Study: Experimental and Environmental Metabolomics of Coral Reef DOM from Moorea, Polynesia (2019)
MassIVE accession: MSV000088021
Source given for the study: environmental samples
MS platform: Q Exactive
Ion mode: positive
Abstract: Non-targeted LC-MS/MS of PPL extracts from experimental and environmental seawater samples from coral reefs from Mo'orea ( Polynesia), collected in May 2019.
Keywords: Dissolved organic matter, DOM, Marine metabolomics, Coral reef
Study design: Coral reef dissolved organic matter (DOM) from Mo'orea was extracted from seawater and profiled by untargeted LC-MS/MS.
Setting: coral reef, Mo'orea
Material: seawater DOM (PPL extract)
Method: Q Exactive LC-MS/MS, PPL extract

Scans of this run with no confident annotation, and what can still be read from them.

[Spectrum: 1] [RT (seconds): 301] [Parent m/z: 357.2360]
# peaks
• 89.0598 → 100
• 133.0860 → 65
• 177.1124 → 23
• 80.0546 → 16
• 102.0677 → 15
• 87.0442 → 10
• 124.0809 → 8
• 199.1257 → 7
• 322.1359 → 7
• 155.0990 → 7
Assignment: Fragments with one fitting formula: 133.0860 C6H13O3+, 89.0598 C4H9O2+, 87.0442 C4H7O2+. Often a marker: 133.0860 (polyethylene glycol unit), 89.0598 (polyethylene glycol unit); isomers are possible.

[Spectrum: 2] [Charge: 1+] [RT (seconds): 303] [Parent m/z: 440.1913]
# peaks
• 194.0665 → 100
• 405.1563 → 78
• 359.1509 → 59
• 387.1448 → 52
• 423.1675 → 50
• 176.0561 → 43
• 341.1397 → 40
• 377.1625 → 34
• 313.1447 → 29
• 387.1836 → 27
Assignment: Best ion formula, uncertain: C21H30NO9+.

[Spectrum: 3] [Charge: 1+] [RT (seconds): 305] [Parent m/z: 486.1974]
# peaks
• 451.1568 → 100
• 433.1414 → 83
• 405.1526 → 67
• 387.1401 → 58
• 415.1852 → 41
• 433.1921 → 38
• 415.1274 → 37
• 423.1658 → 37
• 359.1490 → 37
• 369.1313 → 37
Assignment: Best ion formula, uncertain: C22H32NO11+.
Assigned peaks: m/z 423.1658 C21H27O9+ | m/z 359.1490 C20H23O6+

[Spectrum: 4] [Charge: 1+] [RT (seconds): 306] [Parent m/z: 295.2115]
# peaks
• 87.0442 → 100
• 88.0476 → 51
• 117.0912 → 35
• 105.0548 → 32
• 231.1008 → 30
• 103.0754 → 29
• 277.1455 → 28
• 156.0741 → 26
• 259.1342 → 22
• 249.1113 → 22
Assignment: Best ion formula, uncertain: C14H31O6+. This scan alone may not settle the call. Much of the strong signal is not assigned to this ion.

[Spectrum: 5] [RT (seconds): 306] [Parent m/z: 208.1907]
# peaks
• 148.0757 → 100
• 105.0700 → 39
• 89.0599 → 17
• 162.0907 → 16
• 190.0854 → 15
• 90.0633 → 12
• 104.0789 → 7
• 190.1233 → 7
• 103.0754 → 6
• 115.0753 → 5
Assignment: No annotation.

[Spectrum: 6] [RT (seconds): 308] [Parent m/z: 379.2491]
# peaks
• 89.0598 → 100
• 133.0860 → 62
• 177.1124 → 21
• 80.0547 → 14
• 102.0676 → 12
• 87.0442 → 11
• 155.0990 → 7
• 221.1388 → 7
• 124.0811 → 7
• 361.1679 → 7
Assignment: Best ion formula, uncertain: C22H35O5+.
Assigned peaks: m/z 87.0442 C4H7O2+

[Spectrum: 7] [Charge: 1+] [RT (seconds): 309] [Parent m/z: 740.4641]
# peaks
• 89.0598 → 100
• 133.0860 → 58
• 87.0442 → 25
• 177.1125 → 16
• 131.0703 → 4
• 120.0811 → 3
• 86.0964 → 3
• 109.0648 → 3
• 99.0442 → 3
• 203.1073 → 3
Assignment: Likely HO-PEG16-OH, OCCOCCOCCOCCOCCOCCOCCOCCOCCOCCOCCOCCOCCOCCOCCOCCO (C32H66O17, [M+NH4]+). Class: Organooxygen compounds.
Ranked candidates for C32H66O17 [M+NH4]+: HO-PEG16-OH, OCCOCCOCCOCCOCCOCCOCCOCCOCCOCCOCCOCCOCCOCCOCCOCCO (0.82) | not listed (0.18)
Assigned peaks: m/z 177.1125 C8H17O4+ from *CCOCCOCCOCCO | m/z 133.0860 C6H13O3+ from *CCOCCOCCO | m/z 131.0703 C6H11O3+ | m/z 89.0598 C4H9O2+ from *CCOCCO | m/z 87.0442 C4H7O2+

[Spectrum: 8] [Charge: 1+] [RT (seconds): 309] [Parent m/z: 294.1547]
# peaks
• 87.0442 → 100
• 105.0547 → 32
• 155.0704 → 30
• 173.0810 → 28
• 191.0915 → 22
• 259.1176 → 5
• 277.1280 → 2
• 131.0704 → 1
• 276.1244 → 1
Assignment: Tentatively 3R-[3R-(3R-Hydroxybutyryloxy)-butyryloxy)buteric acid, CC(O)CC(=O)OC(C)CC(=O)OC(C)CC(=O)O (C12H20O7, [M+NH4]+). Class: Carboxylic acids and derivatives.
Ranked candidates for C12H20O7 [M+NH4]+: 3R-[3R-(3R-Hydroxybutyryloxy)-butyryloxy)buteric acid, CC(O)CC(=O)OC(C)CC(=O)OC(C)CC(=O)O (0.70) | not listed (0.30)
Assigned peaks: m/z 259.1176 C12H19O6+ | m/z 191.0915 C8H15O5+ | m/z 173.0810 C8H13O4+ | m/z 155.0704 C8H11O3+ | m/z 105.0547 C4H9O3+ | m/z 87.0442 C4H7O2+

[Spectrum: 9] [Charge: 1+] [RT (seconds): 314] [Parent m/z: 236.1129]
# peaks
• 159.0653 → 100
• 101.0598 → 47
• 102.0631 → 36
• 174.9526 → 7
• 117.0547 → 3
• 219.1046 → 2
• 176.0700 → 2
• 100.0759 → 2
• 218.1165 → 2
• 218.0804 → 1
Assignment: Likely triacetin, CC(=O)OCC(COC(C)=O)OC(C)=O (C9H14O6, [M+NH4]+).
Ranked candidates for C9H14O6 [M+NH4]+: triacetin, CC(=O)OCC(COC(C)=O)OC(C)=O (0.73) | 1,1-diacetyloxypropan-2-yl acetate, CC(=O)OC(C)C(OC(C)=O)OC(C)=O (0.06) | not listed (0.21)
Assigned peaks: m/z 159.0653 C7H11O4+ | m/z 101.0598 C5H9O2+

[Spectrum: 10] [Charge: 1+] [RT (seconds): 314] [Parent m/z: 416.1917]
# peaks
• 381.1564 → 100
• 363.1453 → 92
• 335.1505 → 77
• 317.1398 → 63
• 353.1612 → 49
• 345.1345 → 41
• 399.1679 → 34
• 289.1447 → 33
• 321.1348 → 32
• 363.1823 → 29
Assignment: Likely formula C19H26O9 ([M+NH4]+, ion C19H30NO9+).

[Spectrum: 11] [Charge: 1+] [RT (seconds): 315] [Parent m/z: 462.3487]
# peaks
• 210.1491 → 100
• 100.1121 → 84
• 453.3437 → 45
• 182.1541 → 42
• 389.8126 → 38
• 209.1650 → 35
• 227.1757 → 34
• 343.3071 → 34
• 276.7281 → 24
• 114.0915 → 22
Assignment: Fragments with one fitting formula: 114.0915 C6H12NO+, 100.1121 C6H14N+.

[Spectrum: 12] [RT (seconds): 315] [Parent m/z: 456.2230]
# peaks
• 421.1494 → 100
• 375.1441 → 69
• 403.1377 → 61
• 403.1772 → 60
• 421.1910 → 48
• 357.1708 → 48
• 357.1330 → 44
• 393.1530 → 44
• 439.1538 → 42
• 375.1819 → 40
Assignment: Likely formula C22H30O9 ([M+NH4]+, ion C22H34NO9+).

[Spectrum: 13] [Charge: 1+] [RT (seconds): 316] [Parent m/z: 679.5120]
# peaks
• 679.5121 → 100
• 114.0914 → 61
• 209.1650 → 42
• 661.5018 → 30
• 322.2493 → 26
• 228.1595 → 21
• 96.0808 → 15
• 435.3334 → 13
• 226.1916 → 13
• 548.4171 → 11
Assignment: Best ion formula, uncertain: C36H67N6O6+. This scan alone may not settle the call.
Assigned peaks: m/z 679.5121 C36H67N6O6+ (precursor) | m/z 661.5018 C36H65N6O5+ | m/z 548.4171 C30H54N5O4+ | m/z 435.3334 C24H43N4O3+ | m/z 322.2493 C18H32N3O2+ | m/z 228.1595 C12H22NO3+ | m/z 226.1916 C12H24N3O+ | m/z 209.1650 C12H21N2O+ | m/z 114.0914 C6H12NO+ | m/z 96.0808 C6H10N+

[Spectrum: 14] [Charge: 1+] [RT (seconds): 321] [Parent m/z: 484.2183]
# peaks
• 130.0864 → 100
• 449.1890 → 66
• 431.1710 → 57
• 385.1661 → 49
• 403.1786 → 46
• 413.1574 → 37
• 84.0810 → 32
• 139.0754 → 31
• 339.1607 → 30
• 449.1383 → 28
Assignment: Best ion formula, uncertain: C23H34NO10+.
Assigned peaks: m/z 431.1710 C23H27O8+ | m/z 139.0754 C8H11O2+

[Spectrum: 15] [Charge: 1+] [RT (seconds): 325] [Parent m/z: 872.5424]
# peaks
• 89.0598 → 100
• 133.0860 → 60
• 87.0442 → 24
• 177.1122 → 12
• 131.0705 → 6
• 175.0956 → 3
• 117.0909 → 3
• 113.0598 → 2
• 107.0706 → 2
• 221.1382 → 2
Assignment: Likely OCCOCCOCCOCCOCCOCCOCCOCCOCCOCCOCCOCCOCCOCCOCCOCCOCCOCCOCCO (C38H78O20, [M+NH4]+). Class: Organooxygen compounds.
Ranked candidates for C38H78O20 [M+NH4]+: OCCOCCOCCOCCOCCOCCOCCOCCOCCOCCOCCOCCOCCOCCOCCOCCOCCOCCOCCO (0.73) | not listed (0.27)
Assigned peaks: m/z 177.1122 C8H17O4+ from *CCOCCOCCOCCO | m/z 133.0860 C6H13O3+ from *CCOCCOCCO | m/z 131.0705 C6H11O3+ | m/z 89.0598 C4H9O2+ from *CCOCCO | m/z 87.0442 C4H7O2+

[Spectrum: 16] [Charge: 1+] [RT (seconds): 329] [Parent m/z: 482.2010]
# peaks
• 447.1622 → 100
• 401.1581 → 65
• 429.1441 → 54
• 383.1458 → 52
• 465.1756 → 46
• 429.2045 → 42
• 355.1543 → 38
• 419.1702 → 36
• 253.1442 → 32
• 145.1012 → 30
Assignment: The ion is C23H32NO10+.
Assigned peaks: m/z 465.1756 C23H29O10+ | m/z 419.1702 C22H27O8+ | m/z 355.1543 C21H23O5+ | m/z 253.1442 C14H21O4+ | m/z 145.1012 C11H13+

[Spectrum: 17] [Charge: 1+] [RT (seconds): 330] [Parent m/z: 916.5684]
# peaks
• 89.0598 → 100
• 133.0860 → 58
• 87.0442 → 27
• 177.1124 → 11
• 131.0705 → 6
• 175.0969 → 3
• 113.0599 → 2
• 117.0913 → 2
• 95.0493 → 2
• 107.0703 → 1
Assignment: Likely OCCOCCOCCOCCOCCOCCOCCOCCOCCOCCOCCOCCOCCOCCOCCOCCOCCOCCOCCOCCO (C40H82O21, [M+NH4]+). Class: Organooxygen compounds.
Ranked candidates for C40H82O21 [M+NH4]+: OCCOCCOCCOCCOCCOCCOCCOCCOCCOCCOCCOCCOCCOCCOCCOCCOCCOCCOCCOCCO (0.77) | not listed (0.23)
Assigned peaks: m/z 177.1124 C8H17O4+ from *CCOCCOCCOCCO | m/z 133.0860 C6H13O3+ from *CCOCCOCCO | m/z 131.0705 C6H11O3+ | m/z 89.0598 C4H9O2+ from *CCOCCO | m/z 87.0442 C4H7O2+

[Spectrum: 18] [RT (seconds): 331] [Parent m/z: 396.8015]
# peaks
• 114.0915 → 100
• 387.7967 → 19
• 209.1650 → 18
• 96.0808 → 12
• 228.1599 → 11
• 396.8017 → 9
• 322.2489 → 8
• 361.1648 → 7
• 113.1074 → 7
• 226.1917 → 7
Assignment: Fragments with one fitting formula: 114.0915 C6H12NO+, 113.1074 C6H13N2+, 96.0808 C6H10N+.

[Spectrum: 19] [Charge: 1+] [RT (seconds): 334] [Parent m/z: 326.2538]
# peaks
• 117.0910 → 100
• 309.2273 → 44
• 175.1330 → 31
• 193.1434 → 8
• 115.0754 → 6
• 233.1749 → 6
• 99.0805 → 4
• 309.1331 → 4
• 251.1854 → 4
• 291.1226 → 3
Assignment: Tentatively PPG (5), CC(O)COC(C)COC(C)COC(C)COC(C)CO or a related isomer (C15H32O6, [M+NH4]+). Class: Organooxygen compounds.
Ranked candidates for C15H32O6 [M+NH4]+: PPG (5), CC(O)COC(C)COC(C)COC(C)COC(C)CO (0.33) | OCCCOCCCOCCCOCCCOCCCO (0.22) | CC(O)COCC(C)OCC(C)OCC(C)OCC(C)O (in silico) (0.06) | CC(O)COC(C)COCC(C)OCC(C)OCC(C)O (0.04) | CC(O)COCC(C)OC(C)COCC(C)OC(C)CO (0.03) | not listed (0.32)
Assigned peaks: m/z 309.2273 C15H33O6+ | m/z 233.1749 C12H25O4+ | m/z 193.1434 C9H21O4+ | m/z 175.1330 C9H19O3+ | m/z 117.0910 C6H13O2+ | m/z 115.0754 C6H11O2+ | m/z 99.0805 C6H11O+

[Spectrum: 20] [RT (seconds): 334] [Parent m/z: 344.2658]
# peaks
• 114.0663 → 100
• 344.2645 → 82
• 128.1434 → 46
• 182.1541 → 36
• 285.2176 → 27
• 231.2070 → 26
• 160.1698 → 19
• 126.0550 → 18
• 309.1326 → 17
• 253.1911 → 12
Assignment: Fragments with one fitting formula: 160.1698 C9H22NO+, 128.1434 C8H18N+, 126.0550 C6H8NO2+, 114.0663 C4H8N3O+. Candidate ion formulas, none certain: C16H34N5O3+ (66% of fragment height).

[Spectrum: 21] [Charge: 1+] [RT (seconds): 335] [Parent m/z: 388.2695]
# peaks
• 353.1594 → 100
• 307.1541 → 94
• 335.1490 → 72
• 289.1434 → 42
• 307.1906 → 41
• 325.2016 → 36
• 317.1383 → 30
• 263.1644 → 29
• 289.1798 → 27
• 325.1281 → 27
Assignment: Best ion formula, uncertain: C20H38NO6+. This scan alone may not settle the call. Much of the strong signal is not assigned to this ion.

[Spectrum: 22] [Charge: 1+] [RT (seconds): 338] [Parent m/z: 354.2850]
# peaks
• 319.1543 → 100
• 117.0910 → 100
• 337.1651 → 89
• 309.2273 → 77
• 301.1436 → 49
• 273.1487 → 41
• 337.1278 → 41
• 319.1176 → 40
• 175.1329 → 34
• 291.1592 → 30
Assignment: Likely formula C17H36O6 ([M+NH4]+, ion C17H40NO6+). Much of the strong signal is not assigned to this ion.

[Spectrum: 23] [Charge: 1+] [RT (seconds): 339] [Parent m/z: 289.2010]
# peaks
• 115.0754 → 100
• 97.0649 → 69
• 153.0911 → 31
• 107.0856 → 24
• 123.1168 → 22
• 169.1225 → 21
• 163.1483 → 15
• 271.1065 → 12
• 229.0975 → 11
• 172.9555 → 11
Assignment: Likely formula C15H28O5 ([M+H]+, ion C15H29O5+).
Assigned peaks: m/z 169.1225 C10H17O2+ | m/z 163.1483 C12H19+ | m/z 153.0911 C9H13O2+ | m/z 123.1168 C9H15+ | m/z 115.0754 C6H11O2+ | m/z 107.0856 C8H11+ | m/z 97.0649 C6H9O+

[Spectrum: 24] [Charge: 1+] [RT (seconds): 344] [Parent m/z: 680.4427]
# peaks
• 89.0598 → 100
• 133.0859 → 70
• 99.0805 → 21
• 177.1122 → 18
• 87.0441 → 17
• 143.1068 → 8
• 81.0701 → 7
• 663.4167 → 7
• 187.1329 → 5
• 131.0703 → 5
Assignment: Tentatively OCCOCCOCCOCCOCCOCCOCCCCOCCOCCOCCOCCOCCOCCOCCO or a related isomer (C30H62O15, [M+NH4]+). Class: Organooxygen compounds.
Ranked candidates for C30H62O15 [M+NH4]+: CCOCCOCCOCCOCCOCCOCCOCCOCCOCCOCCOCCOCCOCCOCCO (0.30) | OCCOCCOCCOCCOCCOCCOCCCCOCCOCCOCCOCCOCCOCCOCCO (0.17) | not listed (0.53)
Assigned peaks: m/z 663.4167 C30H63O15+ | m/z 187.1329 C10H19O3+ | m/z 177.1122 C8H17O4+ | m/z 143.1068 C8H15O2+ | m/z 133.0859 C6H13O3+ | m/z 131.0703 C6H11O3+ | m/z 99.0805 C6H11O+ | m/z 89.0598 C4H9O2+ | m/z 87.0441 C4H7O2+ | m/z 81.0701 C6H9+

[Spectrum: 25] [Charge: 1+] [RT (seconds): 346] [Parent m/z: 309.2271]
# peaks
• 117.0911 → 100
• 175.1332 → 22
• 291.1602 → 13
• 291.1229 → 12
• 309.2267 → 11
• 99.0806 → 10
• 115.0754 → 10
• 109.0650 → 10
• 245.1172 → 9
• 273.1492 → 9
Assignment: Likely formula C15H32O6 ([M+H]+, ion C15H33O6+). This scan alone may not settle the call.
Assigned peaks: m/z 309.2267 C15H33O6+ (precursor) | m/z 175.1332 C9H19O3+ | m/z 117.0911 C6H13O2+ | m/z 115.0754 C6H11O2+ | m/z 109.0650 C7H9O+ | m/z 99.0806 C6H11O+

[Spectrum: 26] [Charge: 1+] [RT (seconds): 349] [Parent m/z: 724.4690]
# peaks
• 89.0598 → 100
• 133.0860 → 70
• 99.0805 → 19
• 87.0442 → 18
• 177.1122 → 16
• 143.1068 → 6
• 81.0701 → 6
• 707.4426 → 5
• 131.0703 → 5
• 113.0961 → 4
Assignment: Likely formula C32H66O16 ([M+NH4]+, ion C32H70NO16+).
Assigned peaks: m/z 707.4426 C32H67O16+ | m/z 177.1122 C8H17O4+ | m/z 143.1068 C8H15O2+ | m/z 133.0860 C6H13O3+ | m/z 131.0703 C6H11O3+ | m/z 113.0961 C7H13O+ | m/z 99.0805 C6H11O+ | m/z 89.0598 C4H9O2+ | m/z 87.0442 C4H7O2+ | m/z 81.0701 C6H9+

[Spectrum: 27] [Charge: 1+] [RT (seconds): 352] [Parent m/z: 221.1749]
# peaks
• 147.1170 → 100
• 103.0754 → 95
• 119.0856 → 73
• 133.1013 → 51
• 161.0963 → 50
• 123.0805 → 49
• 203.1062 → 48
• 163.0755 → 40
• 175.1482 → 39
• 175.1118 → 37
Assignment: Likely formula C11H24O4 ([M+H]+, ion C11H25O4+).

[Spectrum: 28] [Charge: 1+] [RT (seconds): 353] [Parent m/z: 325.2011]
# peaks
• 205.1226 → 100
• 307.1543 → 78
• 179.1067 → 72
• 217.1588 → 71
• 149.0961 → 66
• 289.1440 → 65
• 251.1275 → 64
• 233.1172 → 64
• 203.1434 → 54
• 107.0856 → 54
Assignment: Likely formula C18H28O5 ([M+H]+, ion C18H29O5+).
Assigned peaks: m/z 251.1275 C14H19O4+ | m/z 217.1588 C15H21O+ | m/z 205.1226 C13H17O2+ | m/z 203.1434 C14H19O+ | m/z 179.1067 C11H15O2+ | m/z 149.0961 C10H13O+ | m/z 107.0856 C8H11+

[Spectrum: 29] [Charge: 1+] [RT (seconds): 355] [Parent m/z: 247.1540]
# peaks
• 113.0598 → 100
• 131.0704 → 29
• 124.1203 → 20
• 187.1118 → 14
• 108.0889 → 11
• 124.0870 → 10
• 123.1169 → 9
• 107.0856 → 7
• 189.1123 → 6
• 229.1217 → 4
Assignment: Likely formula C12H22O5 ([M+H]+, ion C12H23O5+).
Assigned peaks: m/z 189.1123 C9H17O4+ | m/z 131.0704 C6H11O3+ | m/z 123.1169 C9H15+ | m/z 113.0598 C6H9O2+ | m/z 107.0856 C8H11+

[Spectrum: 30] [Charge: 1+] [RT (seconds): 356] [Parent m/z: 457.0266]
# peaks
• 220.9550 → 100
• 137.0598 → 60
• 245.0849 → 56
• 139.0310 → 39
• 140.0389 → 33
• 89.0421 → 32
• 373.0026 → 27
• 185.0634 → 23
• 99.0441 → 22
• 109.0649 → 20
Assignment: Fragments with one fitting formula: 137.0598 C8H9O2+, 109.0649 C7H9O+, 99.0441 C5H7O2+.
